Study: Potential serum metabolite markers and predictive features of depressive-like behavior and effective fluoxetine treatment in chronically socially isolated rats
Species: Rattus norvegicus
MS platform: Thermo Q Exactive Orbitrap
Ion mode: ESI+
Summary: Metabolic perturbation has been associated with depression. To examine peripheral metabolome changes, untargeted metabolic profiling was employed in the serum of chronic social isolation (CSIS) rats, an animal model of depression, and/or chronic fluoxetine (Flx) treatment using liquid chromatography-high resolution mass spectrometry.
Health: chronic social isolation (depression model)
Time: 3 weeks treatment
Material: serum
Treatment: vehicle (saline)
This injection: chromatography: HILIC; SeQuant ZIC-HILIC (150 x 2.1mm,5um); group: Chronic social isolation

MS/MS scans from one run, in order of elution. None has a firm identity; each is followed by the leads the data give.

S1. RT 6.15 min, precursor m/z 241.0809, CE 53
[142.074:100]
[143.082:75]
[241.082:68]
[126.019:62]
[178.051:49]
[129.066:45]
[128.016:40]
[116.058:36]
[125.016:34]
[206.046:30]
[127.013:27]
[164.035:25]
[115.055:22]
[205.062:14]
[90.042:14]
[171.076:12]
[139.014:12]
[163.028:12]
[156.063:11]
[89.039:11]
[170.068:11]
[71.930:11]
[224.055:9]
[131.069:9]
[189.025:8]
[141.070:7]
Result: Tentative composition C12H15ClNO2+. The selected precursor is its M+1 isotope peak.

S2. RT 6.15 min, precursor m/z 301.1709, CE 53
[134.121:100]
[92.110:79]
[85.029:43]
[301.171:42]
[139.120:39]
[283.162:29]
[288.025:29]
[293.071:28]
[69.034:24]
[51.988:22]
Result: Precursor loses H2O to 283.162, C6H10O5 to 139.120.

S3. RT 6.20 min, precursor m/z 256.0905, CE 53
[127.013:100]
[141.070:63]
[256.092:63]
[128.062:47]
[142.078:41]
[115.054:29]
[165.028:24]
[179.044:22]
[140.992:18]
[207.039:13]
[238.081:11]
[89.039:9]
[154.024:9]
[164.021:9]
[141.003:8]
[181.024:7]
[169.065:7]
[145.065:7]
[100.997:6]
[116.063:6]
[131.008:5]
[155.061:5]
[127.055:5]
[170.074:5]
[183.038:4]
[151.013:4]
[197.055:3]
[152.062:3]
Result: Tentative composition C13H17ClNO2+. The selected precursor is its M+2 isotope peak.

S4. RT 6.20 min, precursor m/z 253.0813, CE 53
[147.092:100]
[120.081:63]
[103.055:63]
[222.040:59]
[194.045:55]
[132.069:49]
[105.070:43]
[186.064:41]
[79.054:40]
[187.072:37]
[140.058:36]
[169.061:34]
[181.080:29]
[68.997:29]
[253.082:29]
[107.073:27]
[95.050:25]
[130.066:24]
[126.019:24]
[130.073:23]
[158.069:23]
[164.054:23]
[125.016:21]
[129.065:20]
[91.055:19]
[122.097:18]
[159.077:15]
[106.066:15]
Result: Tentative composition C13H15ClNO2+. The selected precursor is its M+1 isotope peak. The spectrum may be mixed.

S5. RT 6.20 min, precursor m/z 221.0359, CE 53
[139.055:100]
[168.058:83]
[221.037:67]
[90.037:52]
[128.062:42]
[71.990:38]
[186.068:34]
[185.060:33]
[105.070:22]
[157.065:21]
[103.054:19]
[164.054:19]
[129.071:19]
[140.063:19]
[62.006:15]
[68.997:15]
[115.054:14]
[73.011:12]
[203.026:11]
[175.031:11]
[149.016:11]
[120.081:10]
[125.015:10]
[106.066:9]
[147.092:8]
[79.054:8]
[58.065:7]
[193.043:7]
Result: Precursor loses HCl to 185.060. The spectrum may be mixed.

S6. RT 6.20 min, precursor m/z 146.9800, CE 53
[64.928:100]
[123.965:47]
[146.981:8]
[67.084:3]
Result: Likely inorganic or metal-containing ion. A better scan would help confirm this. Confidence 0.78.

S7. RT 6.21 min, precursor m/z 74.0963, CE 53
[74.097:100] (C4H12N+ precursor)
[58.066:12] (C3H8N+)
[59.073:7]
[57.070:4] (C4H9+)
[65.014:3]
[53.847:2]
[54.422:2]
Result: Ion formula C4H12N+; adduct and structure open. Confidence 1.00.
Structure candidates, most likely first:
- 0.30 Tetramethylammonium, C[N+](C)(C)C as [M]+
- 0.09 N,N-Dimethylethylamine, CCN(C)C as [M+H]+
- 0.61 not listed

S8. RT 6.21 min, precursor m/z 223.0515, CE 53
[141.070:100] (C11H9+)
[142.078:70] (C11H10+•)
[115.055:54] (C9H7+)
[168.057:36]
[177.047:33] (C11H10Cl+)
[139.055:32] (C11H7+)
[125.016:29] (C7H6Cl+)
[205.042:24] (C12H10ClO+)
[128.063:23] (C10H8+•)
[138.995:20] (C7H4ClO+)
[55.946:19]
[186.068:13]
[149.016:13] (C9H6Cl+)
[139.007:13]
[169.065:12] (C12H9O+)
[170.073:12] (C12H10O+•)
[162.024:11] (C10H7Cl+•)
[152.062:10] (C12H8+•)
[163.032:9] (C10H8Cl+)
[223.054:9] (C12H12ClO2+ precursor)
[157.065:9] (C11H9O+)
[116.063:7]
[75.023:7]
[177.032:7]
[179.027:6] (C10H8ClO+)
[102.046:6]
[155.061:6]
[89.039:6] (C7H5+)
Result: C12H12ClO2+; most likely C12H11ClO2 as [M+H]+. No structure assigned. Confidence 0.81.

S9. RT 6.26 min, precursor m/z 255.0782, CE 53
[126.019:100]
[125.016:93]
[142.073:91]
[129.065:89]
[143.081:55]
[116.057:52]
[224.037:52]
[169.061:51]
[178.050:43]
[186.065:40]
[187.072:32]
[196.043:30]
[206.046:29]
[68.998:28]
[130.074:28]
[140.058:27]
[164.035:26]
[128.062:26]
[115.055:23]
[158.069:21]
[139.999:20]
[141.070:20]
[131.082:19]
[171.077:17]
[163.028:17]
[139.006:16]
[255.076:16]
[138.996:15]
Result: Precursor loses CH5N to 224.037. The spectrum may be mixed.

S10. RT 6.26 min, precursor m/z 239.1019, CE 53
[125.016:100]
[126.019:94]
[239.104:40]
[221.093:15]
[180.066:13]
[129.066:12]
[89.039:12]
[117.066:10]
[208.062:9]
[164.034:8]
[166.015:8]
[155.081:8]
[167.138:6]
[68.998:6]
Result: Ion formula C13H17ClNO+; adduct and structure open. The selected precursor is its M+1 isotope peak.

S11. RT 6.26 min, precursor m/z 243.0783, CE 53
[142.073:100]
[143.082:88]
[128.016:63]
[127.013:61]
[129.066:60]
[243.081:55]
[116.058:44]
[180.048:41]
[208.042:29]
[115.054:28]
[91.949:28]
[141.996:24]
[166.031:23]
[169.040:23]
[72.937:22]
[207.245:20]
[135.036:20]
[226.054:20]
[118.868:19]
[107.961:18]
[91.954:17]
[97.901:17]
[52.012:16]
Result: Precursor loses NH3 to 226.054, H2O + NH3 to 208.042.

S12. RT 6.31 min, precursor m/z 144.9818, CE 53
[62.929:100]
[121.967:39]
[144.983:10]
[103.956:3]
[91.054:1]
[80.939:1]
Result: Likely inorganic or metal-containing ion. Confidence 0.80.

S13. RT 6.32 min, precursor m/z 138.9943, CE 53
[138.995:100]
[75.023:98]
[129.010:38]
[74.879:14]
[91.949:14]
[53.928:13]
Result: C7H4ClO+; most likely C7H5ClO2 as [M+H-H2O]+. No structure assigned. A better scan would help confirm this. Confidence 0.81.
Structure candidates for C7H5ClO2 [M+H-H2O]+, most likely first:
- 0.35 2-Chlorobenzoic acid, O=C(O)c1ccccc1Cl
- 0.11 4-Chlorobenzoic acid, O=C(O)c1ccc(Cl)cc1
- 0.54 not listed

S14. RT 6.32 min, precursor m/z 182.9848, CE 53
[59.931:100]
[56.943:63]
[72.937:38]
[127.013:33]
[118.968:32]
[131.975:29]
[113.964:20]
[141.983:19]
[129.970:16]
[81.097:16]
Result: Likely inorganic or metal-containing ion. Confidence 0.80.

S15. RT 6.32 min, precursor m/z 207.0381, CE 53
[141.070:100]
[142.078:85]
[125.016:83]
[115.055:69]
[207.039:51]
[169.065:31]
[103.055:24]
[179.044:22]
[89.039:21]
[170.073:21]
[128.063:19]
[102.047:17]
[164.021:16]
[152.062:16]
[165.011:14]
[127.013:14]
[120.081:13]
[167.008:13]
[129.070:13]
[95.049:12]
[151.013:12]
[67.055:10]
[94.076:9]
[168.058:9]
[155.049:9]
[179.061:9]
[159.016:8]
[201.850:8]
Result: Reads as calcium adduct ion (CaC9H13NS+). Confidence 0.53.

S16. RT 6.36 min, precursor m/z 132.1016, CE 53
[86.097:100] (C5H12N+)
[91.029:13]
[91.952:11]
[69.070:10] (C5H9+)
[93.010:10]
Result: C6H14NO2+; most likely C6H13NO2 as [M+H]+. No structure assigned. Confidence 0.89.
Structure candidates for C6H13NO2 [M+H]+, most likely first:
- 0.34 Leucine, CC(C)CC(N)C(=O)O
- 0.09 Isoleucine, CCC(C)C(N)C(=O)O
- 0.08 Norleucine, CCCCC(N)C(=O)O
- 0.49 not listed

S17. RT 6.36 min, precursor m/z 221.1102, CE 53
[221.111:100] (C12H17N2S+ precursor)
[168.057:37]
[139.054:37]
[90.037:33] (C3H8NS+)
[71.991:28] (C2H2NS+)
[128.063:18] (C10H8+•)
[164.054:17] (C9H10NS+)
[103.055:16] (C8H7+)
[185.061:16]
[186.068:14]
[105.070:13] (C8H9+)
[73.011:10] (C3H5S+)
[120.081:10] (C8H10N+)
[147.092:10] (C9H11N2+)
[79.055:10] (C6H7+)
[62.006:9] (CH4NS+)
[95.050:8]
[68.997:8]
[115.055:8] (C9H7+)
[91.951:8]
[157.065:8]
[140.063:7]
[106.065:7] (C7H8N+)
[121.089:6] (C8H11N+•)
[149.015:5]
[175.031:5]
[203.027:5]
[129.069:4] (C10H9+)
Result: Ion formula C12H17N2S+; adduct and structure open. Confidence 1.00.

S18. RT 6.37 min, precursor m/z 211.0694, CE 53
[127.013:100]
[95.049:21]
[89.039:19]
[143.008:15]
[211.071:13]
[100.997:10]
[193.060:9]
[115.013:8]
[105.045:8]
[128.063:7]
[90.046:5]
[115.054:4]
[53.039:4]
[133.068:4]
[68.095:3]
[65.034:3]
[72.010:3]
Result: Ion formula C12H14ClO+; adduct and structure open. The selected precursor is its M+2 isotope peak.

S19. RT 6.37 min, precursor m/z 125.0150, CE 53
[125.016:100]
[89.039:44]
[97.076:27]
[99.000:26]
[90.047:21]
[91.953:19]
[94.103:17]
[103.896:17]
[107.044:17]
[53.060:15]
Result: Ion formula C7H6Cl+; adduct and structure open. A better scan would help confirm this.
